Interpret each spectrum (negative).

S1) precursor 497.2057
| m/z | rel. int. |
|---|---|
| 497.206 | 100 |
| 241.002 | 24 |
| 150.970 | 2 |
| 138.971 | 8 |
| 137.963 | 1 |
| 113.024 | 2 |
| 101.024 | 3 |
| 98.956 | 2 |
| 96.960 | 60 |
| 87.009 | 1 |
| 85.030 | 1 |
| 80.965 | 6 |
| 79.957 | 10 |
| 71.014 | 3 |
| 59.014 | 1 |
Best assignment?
Best ion formula, uncertain: C21H37O11S-. Collision energy 27.5.
Assigned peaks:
  497.206 C21H37O11S- precursor
  241.002 C6H9O8S-
  138.971 C2H3O5S-
  101.024 C4H5O3-
  96.960 HO4S-
  80.965 HO3S-
  71.014 C3H3O2-

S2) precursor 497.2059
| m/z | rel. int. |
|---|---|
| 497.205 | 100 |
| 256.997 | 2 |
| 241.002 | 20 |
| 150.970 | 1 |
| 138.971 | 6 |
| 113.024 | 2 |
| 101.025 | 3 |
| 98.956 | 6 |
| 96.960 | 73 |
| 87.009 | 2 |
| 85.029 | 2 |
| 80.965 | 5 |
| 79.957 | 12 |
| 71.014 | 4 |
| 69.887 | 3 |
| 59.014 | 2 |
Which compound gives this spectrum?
Best ion formula, uncertain: C21H37O11S-. Collision energy 27.5.
Assigned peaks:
  497.205 C21H37O11S- precursor
  241.002 C6H9O8S-
  138.971 C2H3O5S-
  101.025 C4H5O3-
  96.960 HO4S-
  80.965 HO3S-
  71.014 C3H3O2-

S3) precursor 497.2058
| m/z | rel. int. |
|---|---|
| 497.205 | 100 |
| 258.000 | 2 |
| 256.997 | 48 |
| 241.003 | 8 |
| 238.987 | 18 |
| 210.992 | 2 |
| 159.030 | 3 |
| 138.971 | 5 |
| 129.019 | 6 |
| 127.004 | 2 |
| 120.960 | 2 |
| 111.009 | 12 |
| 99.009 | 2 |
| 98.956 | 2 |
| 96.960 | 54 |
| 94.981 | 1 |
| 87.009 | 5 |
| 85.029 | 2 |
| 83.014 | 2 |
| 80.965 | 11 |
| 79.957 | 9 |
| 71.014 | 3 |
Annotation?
By mass alone: 129.019 C5H5O4-, 111.009 C5H3O3-, 87.009 C3H3O3-, 71.014 C3H3O2-. Candidate ion formulas, none certain: C21H37O11S- (score 0.09, explains 97%). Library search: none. Collision energy 27.5.

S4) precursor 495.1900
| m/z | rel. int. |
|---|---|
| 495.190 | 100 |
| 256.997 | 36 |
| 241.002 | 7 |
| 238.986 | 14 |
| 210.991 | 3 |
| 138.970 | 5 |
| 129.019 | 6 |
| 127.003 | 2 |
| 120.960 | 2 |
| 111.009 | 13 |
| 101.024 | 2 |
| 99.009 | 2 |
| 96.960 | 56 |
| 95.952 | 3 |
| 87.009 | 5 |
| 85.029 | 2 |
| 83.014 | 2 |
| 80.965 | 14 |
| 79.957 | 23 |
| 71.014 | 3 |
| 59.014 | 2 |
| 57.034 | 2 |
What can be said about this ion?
By mass alone: 111.009 C5H3O3-, 87.009 C3H3O3-, 71.014 C3H3O2-. Formula: undetermined. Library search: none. Collision energy 27.5.

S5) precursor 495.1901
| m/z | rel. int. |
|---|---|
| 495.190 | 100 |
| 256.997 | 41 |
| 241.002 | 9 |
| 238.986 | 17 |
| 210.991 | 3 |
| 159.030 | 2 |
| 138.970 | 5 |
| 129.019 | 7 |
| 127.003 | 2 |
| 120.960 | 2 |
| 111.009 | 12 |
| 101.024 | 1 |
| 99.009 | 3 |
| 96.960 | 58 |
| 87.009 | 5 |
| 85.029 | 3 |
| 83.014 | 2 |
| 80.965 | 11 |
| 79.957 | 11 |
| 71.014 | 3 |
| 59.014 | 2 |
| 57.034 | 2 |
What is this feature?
By mass alone: 111.009 C5H3O3-, 87.009 C3H3O3-, 71.014 C3H3O2-. Candidate ion formulas, none certain: C21H35O11S- (score 0.09, explains 97%). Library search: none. Collision energy 27.5.

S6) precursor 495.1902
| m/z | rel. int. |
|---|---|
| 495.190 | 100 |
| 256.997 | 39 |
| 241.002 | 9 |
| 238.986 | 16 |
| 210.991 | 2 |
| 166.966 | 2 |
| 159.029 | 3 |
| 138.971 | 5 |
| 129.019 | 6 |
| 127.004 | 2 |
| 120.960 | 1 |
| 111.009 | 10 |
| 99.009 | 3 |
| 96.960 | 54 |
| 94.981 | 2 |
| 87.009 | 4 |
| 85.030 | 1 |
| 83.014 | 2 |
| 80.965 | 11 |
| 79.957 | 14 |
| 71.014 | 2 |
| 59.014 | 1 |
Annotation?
By mass alone: 111.009 C5H3O3-, 99.009 C4H3O3-, 87.009 C3H3O3-. Formula: undetermined. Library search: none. Collision energy 27.5.

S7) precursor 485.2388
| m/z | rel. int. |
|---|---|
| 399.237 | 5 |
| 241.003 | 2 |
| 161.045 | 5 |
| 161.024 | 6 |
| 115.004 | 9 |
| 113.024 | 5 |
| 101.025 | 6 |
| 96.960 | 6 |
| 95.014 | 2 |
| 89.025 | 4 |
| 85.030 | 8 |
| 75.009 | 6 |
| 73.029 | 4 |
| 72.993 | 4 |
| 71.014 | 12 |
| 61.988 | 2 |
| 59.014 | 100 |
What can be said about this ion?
Best ion formula, uncertain: C24H37O10-. Collision energy 27.5.
Assigned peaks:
  161.045 C6H9O5-
  161.024 C9H5O3-
  115.004 C4H3O4-
  113.024 C5H5O3-
  101.025 C4H5O3-
  85.030 C4H5O2-
  75.009 C2H3O3-
  73.029 C3H5O2-
  72.993 C2HO3-
  71.014 C3H3O2-
  59.014 C2H3O2-

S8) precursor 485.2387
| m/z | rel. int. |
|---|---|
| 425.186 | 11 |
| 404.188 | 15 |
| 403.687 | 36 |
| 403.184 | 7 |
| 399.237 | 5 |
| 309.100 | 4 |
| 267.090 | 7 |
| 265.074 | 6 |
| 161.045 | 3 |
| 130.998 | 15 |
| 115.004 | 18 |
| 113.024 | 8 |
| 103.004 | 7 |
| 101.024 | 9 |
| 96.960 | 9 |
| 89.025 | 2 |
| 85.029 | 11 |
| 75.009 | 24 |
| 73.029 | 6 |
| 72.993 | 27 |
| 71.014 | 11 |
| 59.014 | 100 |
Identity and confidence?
By mass alone: 115.004 C4H3O4-, 113.024 C5H5O3-, 103.004 C3H3O4-, 101.024 C4H5O3-, 85.029 C4H5O2-, 75.009 C2H3O3-, 73.029 C3H5O2-, 72.993 C2HO3-, 71.014 C3H3O2-, 59.014 C2H3O2-. Formula: undetermined. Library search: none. Collision energy 27.5.

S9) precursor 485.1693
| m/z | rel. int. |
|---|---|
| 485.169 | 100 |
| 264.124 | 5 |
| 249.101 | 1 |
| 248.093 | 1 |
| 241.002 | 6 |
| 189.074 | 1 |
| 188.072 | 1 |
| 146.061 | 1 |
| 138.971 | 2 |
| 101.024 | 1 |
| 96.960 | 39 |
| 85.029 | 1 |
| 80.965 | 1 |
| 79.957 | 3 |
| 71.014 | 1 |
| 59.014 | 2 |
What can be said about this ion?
C19H33O12S-; most likely C19H34O12S as [M-H]-. No structure assigned. Collision energy 27.5.
Assigned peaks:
  485.169 C19H33O12S- precursor
  241.002 C6H9O8S-
  138.971 C2H3O5S-
  96.960 HO4S-
  59.014 C2H3O2-

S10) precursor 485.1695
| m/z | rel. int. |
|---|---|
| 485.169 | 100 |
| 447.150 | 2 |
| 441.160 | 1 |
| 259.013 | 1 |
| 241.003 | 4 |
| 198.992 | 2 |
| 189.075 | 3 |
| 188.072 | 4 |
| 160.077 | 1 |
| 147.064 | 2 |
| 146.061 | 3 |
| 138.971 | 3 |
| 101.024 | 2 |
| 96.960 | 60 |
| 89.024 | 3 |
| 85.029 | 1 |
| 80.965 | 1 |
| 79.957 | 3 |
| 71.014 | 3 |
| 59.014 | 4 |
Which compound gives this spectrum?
C19H33O12S-; most likely C19H34O12S as [M-H]-. No structure assigned. Collision energy 27.5.
Assigned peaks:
  485.169 C19H33O12S- precursor
  241.003 C6H9O8S-
  189.075 C12H13S-
  138.971 C2H3O5S-
  96.960 HO4S-
  89.024 C3H5O3-
  71.014 C3H3O2-
  59.014 C2H3O2-

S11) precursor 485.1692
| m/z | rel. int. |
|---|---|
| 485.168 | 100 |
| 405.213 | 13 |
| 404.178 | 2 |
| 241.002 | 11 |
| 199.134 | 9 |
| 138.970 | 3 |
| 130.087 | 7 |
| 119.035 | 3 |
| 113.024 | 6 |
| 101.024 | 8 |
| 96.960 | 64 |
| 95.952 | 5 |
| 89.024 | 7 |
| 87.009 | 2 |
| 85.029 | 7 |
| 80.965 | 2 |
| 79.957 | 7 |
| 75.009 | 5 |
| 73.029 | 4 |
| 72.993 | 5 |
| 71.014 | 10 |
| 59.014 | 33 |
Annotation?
Mass differences fit SO3 to 405.213. By mass alone: 130.087 C6H12NO2-, 113.024 C5H5O3-, 101.024 C4H5O3-, 89.024 C3H5O3-, 85.029 C4H5O2-, 75.009 C2H3O3-, 73.029 C3H5O2-, 72.993 C2HO3-, 71.014 C3H3O2-, 59.014 C2H3O2-. Formula: undetermined. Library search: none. Collision energy 27.5.

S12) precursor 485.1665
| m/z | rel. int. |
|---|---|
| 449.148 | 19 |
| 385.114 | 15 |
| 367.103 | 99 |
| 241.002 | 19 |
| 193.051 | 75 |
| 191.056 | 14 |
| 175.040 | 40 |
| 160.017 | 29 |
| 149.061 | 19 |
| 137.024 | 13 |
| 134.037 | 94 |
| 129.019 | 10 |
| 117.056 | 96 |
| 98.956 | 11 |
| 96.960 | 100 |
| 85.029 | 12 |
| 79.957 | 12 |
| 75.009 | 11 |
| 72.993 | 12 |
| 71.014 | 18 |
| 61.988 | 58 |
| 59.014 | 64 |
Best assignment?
Composition C22H29O12-; not identified further. Collision energy 27.5.
Assigned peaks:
  385.114 C17H21O10-
  193.051 C10H9O4-
  191.056 C7H11O6-
  175.040 C10H7O3-
  149.061 C9H9O2-
  137.024 C7H5O3-
  134.037 C8H6O2-•
  129.019 C5H5O4-
  117.056 C5H9O3-
  85.029 C4H5O2-
  75.009 C2H3O3-
  72.993 C2HO3-
  71.014 C3H3O2-
  59.014 C2H3O2-

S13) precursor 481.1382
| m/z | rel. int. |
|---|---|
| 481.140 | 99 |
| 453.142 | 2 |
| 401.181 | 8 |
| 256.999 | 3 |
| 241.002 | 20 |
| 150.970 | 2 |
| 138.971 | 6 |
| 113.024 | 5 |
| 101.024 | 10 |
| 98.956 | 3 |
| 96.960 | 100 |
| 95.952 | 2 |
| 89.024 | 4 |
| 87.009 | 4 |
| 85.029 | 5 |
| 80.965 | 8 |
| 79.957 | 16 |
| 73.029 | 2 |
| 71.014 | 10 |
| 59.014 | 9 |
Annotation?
C19H29O12S-; most likely C19H30O12S as [M-H]-. No structure assigned. Collision energy 27.5.
Assigned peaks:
  481.140 C19H29O12S- precursor
  241.002 C6H9O8S-
  138.971 C2H3O5S-
  113.024 C5H5O3-
  101.024 C4H5O3-
  96.960 HO4S-
  89.024 C3H5O3-
  85.029 C4H5O2-
  80.965 HO3S-
  71.014 C3H3O2-
  59.014 C2H3O2-

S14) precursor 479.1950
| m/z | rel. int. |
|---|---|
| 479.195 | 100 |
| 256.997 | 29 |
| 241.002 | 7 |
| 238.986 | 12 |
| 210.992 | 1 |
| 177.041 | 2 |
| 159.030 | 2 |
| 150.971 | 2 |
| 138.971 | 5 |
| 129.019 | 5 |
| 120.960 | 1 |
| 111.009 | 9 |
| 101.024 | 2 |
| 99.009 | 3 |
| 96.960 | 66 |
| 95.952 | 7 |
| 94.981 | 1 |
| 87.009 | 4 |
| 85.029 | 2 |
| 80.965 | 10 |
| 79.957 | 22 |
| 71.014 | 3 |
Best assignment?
By mass alone: 111.009 C5H3O3-, 87.009 C3H3O3-. Formula: undetermined. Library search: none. Collision energy 27.5.

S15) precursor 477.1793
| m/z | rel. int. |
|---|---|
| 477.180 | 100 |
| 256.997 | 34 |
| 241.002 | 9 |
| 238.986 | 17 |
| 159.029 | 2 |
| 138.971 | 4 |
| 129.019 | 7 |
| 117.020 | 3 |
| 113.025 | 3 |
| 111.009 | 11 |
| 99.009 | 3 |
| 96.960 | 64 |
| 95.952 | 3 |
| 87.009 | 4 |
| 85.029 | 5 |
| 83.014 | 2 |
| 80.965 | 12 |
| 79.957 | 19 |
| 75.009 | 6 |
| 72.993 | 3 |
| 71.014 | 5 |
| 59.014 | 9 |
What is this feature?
By mass alone: 129.019 C5H5O4-, 117.020 C4H5O4-, 111.009 C5H3O3-, 87.009 C3H3O3-, 85.029 C4H5O2-, 75.009 C2H3O3-, 72.993 C2HO3-, 71.014 C3H3O2-, 59.014 C2H3O2-. Candidate ion formulas, none certain: C21H33O10S- (score 0.23, explains 90%). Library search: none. Collision energy 27.5.

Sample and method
Study organism: Bassia scoparia
Instrument: Q Exactive
Study: Reference metabolome of Bassia scoparia, several tissues, redundant spectra removed
